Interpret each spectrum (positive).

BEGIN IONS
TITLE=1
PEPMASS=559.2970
73.0286 100 C3H5O2+
531.3030 40 C23H47O13+ (loss of CO)
559.2994 27 C24H47O14+ (precursor)
END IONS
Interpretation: Best ion formula, uncertain: C24H47O14+. This ion alone may not settle the call. (p = 0.75).

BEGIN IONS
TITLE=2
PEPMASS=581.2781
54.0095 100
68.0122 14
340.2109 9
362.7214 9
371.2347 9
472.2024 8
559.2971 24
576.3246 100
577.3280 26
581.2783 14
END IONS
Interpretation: Best ion formula, uncertain: C24H46NaO14+. This ion alone may not settle the call. Some main peaks are unassigned, so the spectrum may be mixed.

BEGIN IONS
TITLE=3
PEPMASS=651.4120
159.1169 26 C12H15+
187.1487 28 C14H19+
189.1642 52 C14H21+
201.1644 30 C15H21+
207.1746 89 C14H23O+
417.3168 22
423.3259 20 C29H43O2+
435.3263 57
453.3358 100 C30H45O3+
471.3483 30 C30H47O4+
END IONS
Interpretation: C36H59O10+; most likely C36H58O10 as [M+H]+. No structure assigned. (p = 0.90).
